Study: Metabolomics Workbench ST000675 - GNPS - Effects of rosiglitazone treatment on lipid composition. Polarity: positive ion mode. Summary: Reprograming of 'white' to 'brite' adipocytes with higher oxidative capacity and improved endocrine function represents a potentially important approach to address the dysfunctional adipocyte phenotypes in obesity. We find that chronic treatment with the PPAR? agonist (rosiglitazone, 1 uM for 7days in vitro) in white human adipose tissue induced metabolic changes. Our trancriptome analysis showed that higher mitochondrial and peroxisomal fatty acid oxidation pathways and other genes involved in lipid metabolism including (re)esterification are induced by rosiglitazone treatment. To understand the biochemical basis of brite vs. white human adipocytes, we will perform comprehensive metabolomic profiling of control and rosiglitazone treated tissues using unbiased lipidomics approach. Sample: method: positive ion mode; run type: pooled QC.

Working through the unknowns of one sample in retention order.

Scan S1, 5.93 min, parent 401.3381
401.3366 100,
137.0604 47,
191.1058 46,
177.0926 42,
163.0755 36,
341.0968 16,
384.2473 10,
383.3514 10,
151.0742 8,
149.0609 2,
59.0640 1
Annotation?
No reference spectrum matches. Formula candidates: C27H45O2+ 0.20.

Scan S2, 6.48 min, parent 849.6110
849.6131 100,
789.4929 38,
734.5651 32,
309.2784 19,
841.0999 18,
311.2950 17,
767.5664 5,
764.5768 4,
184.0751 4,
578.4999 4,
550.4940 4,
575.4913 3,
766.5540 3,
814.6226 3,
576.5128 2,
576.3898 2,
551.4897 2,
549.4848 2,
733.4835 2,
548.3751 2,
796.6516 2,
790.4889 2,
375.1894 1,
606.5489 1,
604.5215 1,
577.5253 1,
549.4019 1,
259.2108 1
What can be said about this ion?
Best ion formula, uncertain: C48H86N2O8P+.
Annotated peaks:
309.2784 C20H37O2+
311.2950 C20H39O2+
550.4940 C31H69NO4P+
733.4835 C42H70O8P+
766.5540 C47H77NO5P+ loss of CH9NO3
767.5664 C43H80N2O7P+ loss of C5H6O
849.6131 C48H86N2O8P+ (precursor)

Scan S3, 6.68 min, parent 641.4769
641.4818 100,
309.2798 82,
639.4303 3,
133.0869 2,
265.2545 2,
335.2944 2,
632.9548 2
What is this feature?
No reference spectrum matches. Formula candidates: C40H65O6+ 0.44.

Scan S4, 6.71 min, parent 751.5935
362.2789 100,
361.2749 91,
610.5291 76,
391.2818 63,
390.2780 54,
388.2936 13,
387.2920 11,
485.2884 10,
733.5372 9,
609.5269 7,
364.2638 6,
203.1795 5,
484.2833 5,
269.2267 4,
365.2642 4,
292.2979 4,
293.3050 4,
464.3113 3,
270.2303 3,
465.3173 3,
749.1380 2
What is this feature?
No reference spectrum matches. Formula candidates: C40H84N2O8P+ 0.09.

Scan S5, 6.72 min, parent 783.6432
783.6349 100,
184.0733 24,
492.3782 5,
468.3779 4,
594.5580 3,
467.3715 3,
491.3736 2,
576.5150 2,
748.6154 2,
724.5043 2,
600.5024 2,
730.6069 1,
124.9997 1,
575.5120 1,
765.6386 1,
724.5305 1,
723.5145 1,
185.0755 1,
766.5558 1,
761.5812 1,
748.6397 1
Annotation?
Probably SM 40:3;O2, C45H87N2O6P, as [M+H]+.
Annotated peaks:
184.0733 C5H15NO4P+
492.3782 C26H55NO5P+
576.5150 C33H71NO4P+
730.6069 C42H85NO6P+ loss of C3H3N
783.6349 C45H88N2O6P+ (precursor)

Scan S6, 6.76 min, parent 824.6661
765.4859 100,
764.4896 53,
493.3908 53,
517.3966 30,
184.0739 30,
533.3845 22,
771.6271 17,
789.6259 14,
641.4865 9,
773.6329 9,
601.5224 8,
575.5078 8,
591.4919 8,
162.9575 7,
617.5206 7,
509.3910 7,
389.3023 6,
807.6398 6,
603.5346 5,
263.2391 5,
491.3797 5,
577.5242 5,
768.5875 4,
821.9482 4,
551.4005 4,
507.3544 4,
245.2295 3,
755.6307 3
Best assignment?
Best ion formula, uncertain: C47H91N3O6P+. This ion alone may not settle the call.

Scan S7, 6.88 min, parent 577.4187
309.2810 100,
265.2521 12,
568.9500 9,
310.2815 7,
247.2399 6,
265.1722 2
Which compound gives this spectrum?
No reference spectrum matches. Formula candidates: C33H57N2O6+ 0.11.

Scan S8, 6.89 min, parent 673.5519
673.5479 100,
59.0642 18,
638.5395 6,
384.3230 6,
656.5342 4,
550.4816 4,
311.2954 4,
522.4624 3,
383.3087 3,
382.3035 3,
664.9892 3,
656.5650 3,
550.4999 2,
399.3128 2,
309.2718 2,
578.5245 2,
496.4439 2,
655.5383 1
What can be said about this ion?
Best ion formula, uncertain: C41H73N2O5+. This ion alone may not settle the call.

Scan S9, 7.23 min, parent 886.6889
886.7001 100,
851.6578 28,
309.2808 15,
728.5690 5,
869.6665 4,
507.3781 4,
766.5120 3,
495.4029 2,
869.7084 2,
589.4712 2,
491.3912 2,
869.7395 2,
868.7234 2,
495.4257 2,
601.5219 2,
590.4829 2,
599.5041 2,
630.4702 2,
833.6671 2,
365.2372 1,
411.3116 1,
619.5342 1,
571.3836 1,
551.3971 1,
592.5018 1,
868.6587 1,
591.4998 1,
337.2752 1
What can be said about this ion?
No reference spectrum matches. No confident formula. Precursor loses NH3 to 869.6665, H2O + NH3 to 851.6578.

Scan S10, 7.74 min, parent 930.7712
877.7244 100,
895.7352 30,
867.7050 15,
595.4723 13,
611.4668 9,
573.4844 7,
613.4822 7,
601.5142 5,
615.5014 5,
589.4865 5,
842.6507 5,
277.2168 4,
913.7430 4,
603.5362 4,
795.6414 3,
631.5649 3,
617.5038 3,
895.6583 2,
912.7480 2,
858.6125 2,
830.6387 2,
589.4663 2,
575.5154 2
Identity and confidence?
Best ion formula, uncertain: C57H104NO8+.
Annotated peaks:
277.2168 C18H29O2+
573.4844 C37H65O4+
589.4865 C37H65O5+
613.4822 C39H65O5+
615.5014 C39H67O5+
867.7050 C55H95O7+ loss of C2H9NO
877.7244 C57H97O6+ loss of 2 H2O + NH3
895.7352 C57H99O7+ loss of H2O + NH3
913.7430 C57H101O8+ loss of NH3

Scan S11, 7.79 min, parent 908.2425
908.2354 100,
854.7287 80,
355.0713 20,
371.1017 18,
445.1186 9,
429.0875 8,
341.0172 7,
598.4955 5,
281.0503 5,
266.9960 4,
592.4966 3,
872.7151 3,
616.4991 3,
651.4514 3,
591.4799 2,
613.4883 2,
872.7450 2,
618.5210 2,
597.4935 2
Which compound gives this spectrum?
Likely siloxane background ion. This scan alone may not settle the call.

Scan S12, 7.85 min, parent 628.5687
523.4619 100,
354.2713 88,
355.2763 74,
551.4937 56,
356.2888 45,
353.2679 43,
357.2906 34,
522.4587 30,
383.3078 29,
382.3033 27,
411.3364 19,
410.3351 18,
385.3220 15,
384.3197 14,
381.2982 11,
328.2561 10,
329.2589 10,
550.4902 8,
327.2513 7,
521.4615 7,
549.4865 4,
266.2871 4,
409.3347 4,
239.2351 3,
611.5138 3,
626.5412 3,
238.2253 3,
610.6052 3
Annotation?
Best ion formula, uncertain: C39H75NNaO3+. This ion alone may not settle the call. Much of the strong signal is not assigned to this ion.

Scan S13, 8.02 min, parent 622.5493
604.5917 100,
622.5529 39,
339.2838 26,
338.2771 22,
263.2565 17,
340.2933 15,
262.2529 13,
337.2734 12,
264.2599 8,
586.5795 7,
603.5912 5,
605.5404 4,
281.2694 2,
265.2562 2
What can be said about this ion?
Best ion formula, uncertain: C39H73O5+. What was isolated is the M+1 isotope of that ion.

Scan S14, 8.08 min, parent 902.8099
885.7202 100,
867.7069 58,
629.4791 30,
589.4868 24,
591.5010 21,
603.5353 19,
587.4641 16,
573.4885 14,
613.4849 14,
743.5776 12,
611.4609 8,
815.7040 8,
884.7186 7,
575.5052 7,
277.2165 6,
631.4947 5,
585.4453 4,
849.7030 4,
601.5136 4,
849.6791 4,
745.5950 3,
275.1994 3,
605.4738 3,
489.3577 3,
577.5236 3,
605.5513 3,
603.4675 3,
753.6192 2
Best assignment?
Ion formula C57H108NO6+; adduct and structure open. This scan alone may not settle the call.

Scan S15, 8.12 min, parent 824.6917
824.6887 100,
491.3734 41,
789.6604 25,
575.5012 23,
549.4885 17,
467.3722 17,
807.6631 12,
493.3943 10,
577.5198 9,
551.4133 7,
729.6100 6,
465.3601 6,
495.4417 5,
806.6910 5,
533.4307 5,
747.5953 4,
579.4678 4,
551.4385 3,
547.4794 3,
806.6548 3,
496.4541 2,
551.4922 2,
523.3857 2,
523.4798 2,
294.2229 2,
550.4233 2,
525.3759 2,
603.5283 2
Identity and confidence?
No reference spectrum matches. No confident formula. Precursor loses NH3 to 807.6631, H2O + NH3 to 789.6604.

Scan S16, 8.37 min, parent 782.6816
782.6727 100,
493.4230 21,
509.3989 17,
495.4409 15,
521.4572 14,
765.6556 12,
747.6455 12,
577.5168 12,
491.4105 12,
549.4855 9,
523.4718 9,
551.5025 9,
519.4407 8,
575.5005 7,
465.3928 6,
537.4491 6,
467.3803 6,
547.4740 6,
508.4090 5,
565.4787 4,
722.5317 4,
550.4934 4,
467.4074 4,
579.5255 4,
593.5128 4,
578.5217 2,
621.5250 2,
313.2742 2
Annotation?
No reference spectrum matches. No confident formula. Precursor loses NH3 to 765.6556, H2O + NH3 to 747.6455.

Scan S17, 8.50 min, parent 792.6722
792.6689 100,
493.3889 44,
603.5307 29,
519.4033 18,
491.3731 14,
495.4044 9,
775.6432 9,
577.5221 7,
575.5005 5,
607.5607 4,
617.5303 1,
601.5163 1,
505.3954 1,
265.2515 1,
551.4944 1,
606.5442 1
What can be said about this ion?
Best ion formula, uncertain: C48H90NO7+.
Annotated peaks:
491.3731 C30H51O5+
493.3889 C30H53O5+
495.4044 C30H55O5+
519.4033 C32H55O5+
575.5005 C37H67O4+
577.5221 C37H69O4+
603.5307 C39H71O4+
775.6432 C48H87O7+ loss of NH3
792.6689 C48H90NO7+ (precursor)

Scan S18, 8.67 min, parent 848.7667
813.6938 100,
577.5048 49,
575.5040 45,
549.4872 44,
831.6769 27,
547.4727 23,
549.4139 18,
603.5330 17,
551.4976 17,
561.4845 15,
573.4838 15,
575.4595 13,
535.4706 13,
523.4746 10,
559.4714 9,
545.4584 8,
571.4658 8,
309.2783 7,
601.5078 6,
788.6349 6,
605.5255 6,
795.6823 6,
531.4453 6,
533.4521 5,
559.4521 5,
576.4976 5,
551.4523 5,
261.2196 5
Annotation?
Best ion formula, uncertain: C53H102NO6+. Likely class: Glycerolipids.
Annotated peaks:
261.2196 C18H29O+
309.2783 C20H37O2+
523.4746 C33H63O4+
535.4706 C34H63O4+
547.4727 C35H63O4+
549.4872 C35H65O4+
561.4845 C36H65O4+
575.5040 C37H67O4+
576.4976 C36H66NO4+
603.5330 C39H71O4+

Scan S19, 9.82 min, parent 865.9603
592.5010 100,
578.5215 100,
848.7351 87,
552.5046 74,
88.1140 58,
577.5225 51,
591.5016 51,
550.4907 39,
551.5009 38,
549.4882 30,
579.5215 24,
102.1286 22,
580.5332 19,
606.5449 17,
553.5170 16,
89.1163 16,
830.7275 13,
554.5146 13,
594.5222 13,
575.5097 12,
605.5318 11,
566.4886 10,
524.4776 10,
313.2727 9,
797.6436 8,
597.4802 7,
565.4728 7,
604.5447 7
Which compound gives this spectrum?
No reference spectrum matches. No confident formula. Small ions: 102.1286 C6H16N+.
